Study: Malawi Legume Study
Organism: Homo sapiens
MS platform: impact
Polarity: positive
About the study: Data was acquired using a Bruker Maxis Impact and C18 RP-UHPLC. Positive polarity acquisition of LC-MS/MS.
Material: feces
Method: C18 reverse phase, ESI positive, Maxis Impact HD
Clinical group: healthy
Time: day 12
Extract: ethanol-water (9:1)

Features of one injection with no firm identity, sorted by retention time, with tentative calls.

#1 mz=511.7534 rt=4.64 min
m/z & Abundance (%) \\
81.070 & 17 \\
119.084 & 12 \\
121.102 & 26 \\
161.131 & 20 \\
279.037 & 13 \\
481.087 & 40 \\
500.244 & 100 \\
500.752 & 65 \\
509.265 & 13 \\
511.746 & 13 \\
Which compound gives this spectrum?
Low-mass fragments fit 121.102 C9H13+, 81.070 C6H9+.

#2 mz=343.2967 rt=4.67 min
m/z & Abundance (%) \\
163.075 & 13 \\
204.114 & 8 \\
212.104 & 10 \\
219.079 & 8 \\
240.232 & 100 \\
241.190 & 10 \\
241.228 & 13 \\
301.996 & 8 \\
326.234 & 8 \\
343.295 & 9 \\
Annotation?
Ion formula probably C19H39N2O3+. Class: Carboxylic acids and derivatives. (p = 0.88).
Fragment ions: 163.075 C10H11O2+; 240.232 C15H30NO+; 241.190 C13H25N2O2+; 241.228 C14H29N2O+; 343.295 C19H39N2O3+ (precursor)

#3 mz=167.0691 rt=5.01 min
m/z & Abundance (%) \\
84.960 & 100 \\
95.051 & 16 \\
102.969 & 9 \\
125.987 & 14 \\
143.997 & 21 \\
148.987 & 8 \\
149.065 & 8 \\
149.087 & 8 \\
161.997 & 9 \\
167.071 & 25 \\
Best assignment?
Ion formula probably C9H11O3+. A better scan would help confirm this. Some main peaks are unassigned, so the spectrum may be mixed.

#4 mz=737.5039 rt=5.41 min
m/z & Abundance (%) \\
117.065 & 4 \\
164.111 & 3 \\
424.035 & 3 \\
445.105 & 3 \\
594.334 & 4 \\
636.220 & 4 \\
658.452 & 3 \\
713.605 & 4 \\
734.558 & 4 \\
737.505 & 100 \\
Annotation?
Ion formula probably C36H74NaO13+. Another ion of the same compound would help confirm this.

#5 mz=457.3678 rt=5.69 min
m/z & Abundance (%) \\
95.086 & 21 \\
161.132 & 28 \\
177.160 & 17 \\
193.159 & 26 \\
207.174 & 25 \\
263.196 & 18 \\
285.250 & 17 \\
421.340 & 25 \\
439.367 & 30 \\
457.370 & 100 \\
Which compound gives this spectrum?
Composition C30H49O3+; not identified further.

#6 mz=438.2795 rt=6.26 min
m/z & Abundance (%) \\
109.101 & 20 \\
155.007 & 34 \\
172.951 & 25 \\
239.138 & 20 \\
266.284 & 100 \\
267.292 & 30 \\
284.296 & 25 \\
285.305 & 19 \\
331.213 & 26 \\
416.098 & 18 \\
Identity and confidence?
Low-mass fragments fit 109.101 C8H13+.

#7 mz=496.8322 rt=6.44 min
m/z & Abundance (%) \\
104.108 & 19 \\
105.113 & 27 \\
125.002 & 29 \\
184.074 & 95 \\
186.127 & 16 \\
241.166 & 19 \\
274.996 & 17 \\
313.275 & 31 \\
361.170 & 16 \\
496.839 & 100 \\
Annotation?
Low-mass fragments fit 105.113 C3H13N4+, 104.108 C5H14NO+.

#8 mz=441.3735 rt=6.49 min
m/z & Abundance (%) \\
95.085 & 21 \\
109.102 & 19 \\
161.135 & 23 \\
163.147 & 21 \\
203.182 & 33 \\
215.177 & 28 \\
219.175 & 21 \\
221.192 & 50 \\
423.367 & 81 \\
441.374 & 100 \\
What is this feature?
Composition C30H49O2+; not identified further. A better scan would help confirm this.

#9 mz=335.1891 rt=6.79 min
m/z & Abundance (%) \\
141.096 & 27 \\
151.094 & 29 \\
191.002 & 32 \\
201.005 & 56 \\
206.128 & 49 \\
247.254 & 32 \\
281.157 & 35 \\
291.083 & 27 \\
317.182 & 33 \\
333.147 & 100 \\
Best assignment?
Precursor loses 3 H2O to 281.157.

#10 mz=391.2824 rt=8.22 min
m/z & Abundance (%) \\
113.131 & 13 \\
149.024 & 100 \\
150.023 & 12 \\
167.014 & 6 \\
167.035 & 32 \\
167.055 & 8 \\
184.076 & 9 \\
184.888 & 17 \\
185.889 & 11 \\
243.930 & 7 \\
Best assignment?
Likely formula C24H38O4 ([M+H]+, ion C24H39O4+). Class: Benzene and substituted derivatives. (p = 0.84).
Fragment ions: 113.131 C8H17+; 149.024 C8H5O3+; 167.035 C8H7O4+

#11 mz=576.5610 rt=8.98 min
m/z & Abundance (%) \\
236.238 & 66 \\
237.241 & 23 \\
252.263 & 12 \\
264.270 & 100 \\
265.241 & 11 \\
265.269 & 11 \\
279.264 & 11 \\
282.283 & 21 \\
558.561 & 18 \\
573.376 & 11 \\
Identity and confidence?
Not annotated.

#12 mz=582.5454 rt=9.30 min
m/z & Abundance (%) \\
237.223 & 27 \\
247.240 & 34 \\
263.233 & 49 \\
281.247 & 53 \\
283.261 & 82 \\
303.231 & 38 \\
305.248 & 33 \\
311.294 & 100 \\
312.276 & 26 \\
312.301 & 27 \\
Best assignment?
Ion formula probably C36H72NO4+. (p = 0.77).
Fragment ions: 237.223 C16H29O+; 281.247 C18H33O2+; 283.261 C18H35O2+; 303.231 C20H31O2+; 305.248 C20H33O2+; 311.294 C20H39O2+

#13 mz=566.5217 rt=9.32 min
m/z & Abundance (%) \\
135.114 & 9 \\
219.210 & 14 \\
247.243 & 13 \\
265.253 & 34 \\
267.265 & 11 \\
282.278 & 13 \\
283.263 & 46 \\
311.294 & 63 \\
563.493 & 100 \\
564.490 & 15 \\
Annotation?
No annotation.

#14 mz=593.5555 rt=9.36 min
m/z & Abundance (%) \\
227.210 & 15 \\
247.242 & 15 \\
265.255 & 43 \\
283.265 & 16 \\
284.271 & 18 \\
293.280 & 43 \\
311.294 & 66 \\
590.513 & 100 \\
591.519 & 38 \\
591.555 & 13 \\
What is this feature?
Not annotated.

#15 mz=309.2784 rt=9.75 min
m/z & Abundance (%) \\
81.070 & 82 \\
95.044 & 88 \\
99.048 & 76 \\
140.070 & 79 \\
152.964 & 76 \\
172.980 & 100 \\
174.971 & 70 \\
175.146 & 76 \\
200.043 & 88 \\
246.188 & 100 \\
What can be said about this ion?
Composition C20H37O2+; not identified further. A better scan would help confirm this.
